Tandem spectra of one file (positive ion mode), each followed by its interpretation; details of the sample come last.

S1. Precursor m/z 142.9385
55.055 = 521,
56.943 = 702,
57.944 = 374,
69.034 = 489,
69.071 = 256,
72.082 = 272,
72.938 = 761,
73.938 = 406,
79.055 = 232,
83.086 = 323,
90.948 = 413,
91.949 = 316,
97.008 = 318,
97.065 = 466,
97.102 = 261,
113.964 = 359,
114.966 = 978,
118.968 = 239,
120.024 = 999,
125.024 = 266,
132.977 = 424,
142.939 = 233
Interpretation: No annotation. Observed at 108 s.

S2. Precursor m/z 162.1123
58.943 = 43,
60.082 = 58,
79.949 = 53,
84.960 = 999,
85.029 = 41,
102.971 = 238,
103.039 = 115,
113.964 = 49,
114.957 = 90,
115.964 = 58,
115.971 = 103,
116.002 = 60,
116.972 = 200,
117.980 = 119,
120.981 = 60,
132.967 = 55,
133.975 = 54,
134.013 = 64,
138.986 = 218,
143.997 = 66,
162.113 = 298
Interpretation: Best ion formula, uncertain: C7H16NO3+. This spectrum alone may not be enough to confirm it. Some main peaks are unassigned, so the spectrum may be mixed. Observed at 401 s.

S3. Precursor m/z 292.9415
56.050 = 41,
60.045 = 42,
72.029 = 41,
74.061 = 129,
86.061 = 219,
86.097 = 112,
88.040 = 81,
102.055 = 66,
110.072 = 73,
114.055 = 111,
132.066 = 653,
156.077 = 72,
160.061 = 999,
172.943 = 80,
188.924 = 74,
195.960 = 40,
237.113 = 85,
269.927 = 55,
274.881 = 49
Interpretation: Fragments with one fitting formula: 88.040 C3H6NO2+, 86.097 C5H12N+, 86.061 C4H8NO+, 74.061 C3H8NO+. Observed at 109 s.

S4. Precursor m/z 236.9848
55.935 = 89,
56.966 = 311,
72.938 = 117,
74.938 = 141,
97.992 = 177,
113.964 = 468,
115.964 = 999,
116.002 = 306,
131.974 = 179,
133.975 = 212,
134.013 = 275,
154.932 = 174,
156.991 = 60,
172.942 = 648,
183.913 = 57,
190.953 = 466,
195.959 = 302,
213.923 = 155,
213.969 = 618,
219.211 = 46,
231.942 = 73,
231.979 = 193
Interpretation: Reads as inorganic or metal-containing ion. Observed at 406 s.

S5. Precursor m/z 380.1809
70.066 = 44 (C4H8N+),
72.081 = 122 (C4H10N+),
86.097 = 41 (C5H12N+),
103.055 = 44 (C8H7+),
118.087 = 54 (C5H12NO2+),
120.081 = 999 (C8H10N+),
217.098 = 57 (C12H13N2O2+),
233.113 = 83 (C9H17N2O5+),
235.108 = 129 (C12H15N2O3+),
263.103 = 234 (C13H15N2O4+)
Interpretation: Likely Phe-Asp-Val, CC(C)C(NC(=O)C(CC(=O)O)NC(=O)C(N)Cc1ccccc1)C(=O)O or a close isomer (C18H25N3O6, [M+H]+). Observed at 136 s.
Structure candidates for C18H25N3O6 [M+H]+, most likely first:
  Phe-Asp-Val, CC(C)C(NC(=O)C(CC(=O)O)NC(=O)C(N)Cc1ccccc1)C(=O)O: 0.70
  none of these: 0.30

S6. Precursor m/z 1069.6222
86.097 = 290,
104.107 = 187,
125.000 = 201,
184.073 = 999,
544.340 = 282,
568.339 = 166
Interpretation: Fragments with one fitting formula: 104.107 C5H14NO+, 86.097 C5H12N+. Observed at 174 s.

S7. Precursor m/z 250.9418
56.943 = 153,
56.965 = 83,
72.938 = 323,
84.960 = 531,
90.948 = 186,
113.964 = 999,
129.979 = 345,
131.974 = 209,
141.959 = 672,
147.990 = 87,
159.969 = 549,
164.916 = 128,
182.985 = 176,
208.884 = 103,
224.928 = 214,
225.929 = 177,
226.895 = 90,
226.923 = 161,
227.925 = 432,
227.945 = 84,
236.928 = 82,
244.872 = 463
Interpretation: Reads as inorganic or metal-containing ion. Observed at 377 s.

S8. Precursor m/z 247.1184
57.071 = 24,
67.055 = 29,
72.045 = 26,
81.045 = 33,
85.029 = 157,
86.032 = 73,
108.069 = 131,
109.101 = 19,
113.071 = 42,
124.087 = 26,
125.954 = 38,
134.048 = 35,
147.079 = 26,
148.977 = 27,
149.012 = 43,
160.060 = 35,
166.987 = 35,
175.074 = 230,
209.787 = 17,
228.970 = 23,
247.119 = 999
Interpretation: Ranked ion formulas (unconfirmed): C12H15N4O2+ 0.75. Assuming C12H15N4O2+: main product ions: 124.087 C6H10N3+, 113.071 C5H9N2O+, 109.101 C8H13+, 85.029 C4H5O2+, 81.045 C4H5N2+, 72.045 C3H6NO+, 67.055 C5H7+, 57.071 C4H9+. Observed at 106 s.

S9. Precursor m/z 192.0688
56.050 = 283 (C3H6N+),
61.011 = 184 (C2H5S+),
86.006 = 124 (C3H4NS+),
98.061 = 357 (C5H8NO+ (C2H6O2S lost)),
102.056 = 48 (C4H8NO2+ (C3H6OS lost)),
104.053 = 495 (C4H10NS+ (C3H4O3 lost)),
105.070 = 50,
123.965 = 47,
128.017 = 72 (C5H6NOS+ (C2H8O2 lost)),
132.011 = 44 (C4H6NO2S+ (C3H8O lost)),
133.032 = 184 (C5H9O2S+ (piece *C(CCSC)C(=O)O)),
133.065 = 69,
144.066 = 380 (C6H10NO3+ (CH4S lost)),
146.060 = 999,
150.058 = 277 (C5H12NO2S+ (C2H2O lost)),
174.022 = 124,
174.067 = 53,
192.065 = 82
Interpretation: Likely N-acetyl-dl-methionine, CSCCC(NC(C)=O)C(=O)O (C7H13NO3S, [M+H]+). Observed at 86 s.
Structure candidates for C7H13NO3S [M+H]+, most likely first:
  N-acetyl-dl-methionine, CSCCC(NC(C)=O)C(=O)O: 0.87
  none of these: 0.13

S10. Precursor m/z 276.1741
55.055 = 19 (C4H7+),
58.066 = 190 (C3H8N+ dimethyliminium),
84.081 = 209 (C5H10N+),
91.055 = 21 (C7H7+ benzyl/tropylium),
113.964 = 64,
115.055 = 66 (C9H7+),
117.070 = 20 (C9H9+),
153.070 = 57 (C12H9+),
190.078 = 27,
191.086 = 137 (C15H11+ (C5H11N lost)),
203.086 = 49 (C16H11+ (piece *C=C1c2ccccc2C=Cc2ccccc21)),
204.094 = 19,
205.102 = 153 (C16H13+ (piece *C=C1c2ccccc2C=Cc2ccccc21)),
211.931 = 23,
215.086 = 285,
216.094 = 424 (C17H12+•),
229.101 = 60,
231.117 = 290 (C18H15+ (C2H7N lost)),
233.132 = 22,
276.175 = 999 (C20H22N+ precursor)
Interpretation: Likely cyclobenzaprine, CN(C)CCC=C1c2ccccc2C=Cc2ccccc21 (C20H21N, [M+H]+). Observed at 155 s.
Structure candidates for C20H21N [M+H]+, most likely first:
  cyclobenzaprine, CN(C)CCC=C1c2ccccc2C=Cc2ccccc21: 0.76
  none of these: 0.24

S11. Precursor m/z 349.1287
115.055 = 45 (C9H7+),
132.045 = 64 (C8H6NO+),
199.050 = 201 (C11H7N2O2+),
226.061 = 163 (C12H8N3O2+),
244.072 = 86 (C12H10N3O3+),
261.102 = 115 (C17H13N2O+ (C2H4N2O2 lost)),
304.108 = 999 (C18H14N3O2+ (CH3NO lost)),
349.129 = 492 (C19H17N4O3+ precursor)
Interpretation: Best ion formula, uncertain: C19H17N4O3+. Observed at 154 s.

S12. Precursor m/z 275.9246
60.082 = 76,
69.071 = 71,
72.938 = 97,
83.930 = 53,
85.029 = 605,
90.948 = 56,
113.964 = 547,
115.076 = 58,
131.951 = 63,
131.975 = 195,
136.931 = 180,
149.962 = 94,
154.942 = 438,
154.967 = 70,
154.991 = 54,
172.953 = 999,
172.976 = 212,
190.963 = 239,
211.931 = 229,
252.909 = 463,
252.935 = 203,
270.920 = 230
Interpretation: Reads as inorganic or metal-containing ion. Observed at 47 s.

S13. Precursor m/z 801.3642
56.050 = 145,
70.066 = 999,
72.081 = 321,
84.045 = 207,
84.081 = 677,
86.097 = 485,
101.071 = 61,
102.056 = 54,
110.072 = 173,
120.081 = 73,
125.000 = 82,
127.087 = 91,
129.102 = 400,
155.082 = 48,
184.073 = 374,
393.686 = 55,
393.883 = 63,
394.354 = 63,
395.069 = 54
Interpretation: Fragments with one fitting formula: 127.087 C6H11N2O+, 120.081 C8H10N+, 110.072 C5H8N3+, 102.056 C4H8NO2+, 101.071 C4H9N2O+, 86.097 C5H12N+, 84.081 C5H10N+, 84.045 C4H6NO+, 72.081 C4H10N+, 70.066 C4H8N+, 56.050 C3H6N+. Observed at 356 s.

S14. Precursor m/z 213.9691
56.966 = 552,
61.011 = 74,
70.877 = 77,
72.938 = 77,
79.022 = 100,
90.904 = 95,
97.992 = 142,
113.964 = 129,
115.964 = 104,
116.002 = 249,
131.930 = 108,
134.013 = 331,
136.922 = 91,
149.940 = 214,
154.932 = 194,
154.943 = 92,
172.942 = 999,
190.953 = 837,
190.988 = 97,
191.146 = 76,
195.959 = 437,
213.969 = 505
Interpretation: Reads as inorganic or metal-containing ion. Observed at 432 s.

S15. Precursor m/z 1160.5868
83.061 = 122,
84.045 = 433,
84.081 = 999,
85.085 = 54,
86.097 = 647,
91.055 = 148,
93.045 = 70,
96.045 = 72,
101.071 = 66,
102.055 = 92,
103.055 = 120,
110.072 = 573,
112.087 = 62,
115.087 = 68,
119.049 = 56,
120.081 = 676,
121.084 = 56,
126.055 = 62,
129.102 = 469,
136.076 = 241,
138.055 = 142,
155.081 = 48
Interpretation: Fragments with one fitting formula: 136.076 C8H10NO+, 120.081 C8H10N+, 115.087 C5H11N2O+, 112.087 C5H10N3+, 110.072 C5H8N3+, 103.055 C8H7+, 102.055 C4H8NO2+, 101.071 C4H9N2O+, 96.045 C5H6NO+, 93.045 C5H5N2+, 91.055 C7H7+, 86.097 C5H12N+, 84.081 C5H10N+, 84.045 C4H6NO+, 83.061 C4H7N2+. Observed at 154 s.

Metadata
Organism: Mus musculus
Instrument: Q Exactive Plus
Sample: latitude and longitude as deposited: 35.19 N, 97.44 W; treatment: uninfected control; material: lung tissue; method: C8 reverse phase, positive polarity, ddMS2, Q Exactive Plus; health: healthy; extract: methanol-water then dichloromethane-methanol
Data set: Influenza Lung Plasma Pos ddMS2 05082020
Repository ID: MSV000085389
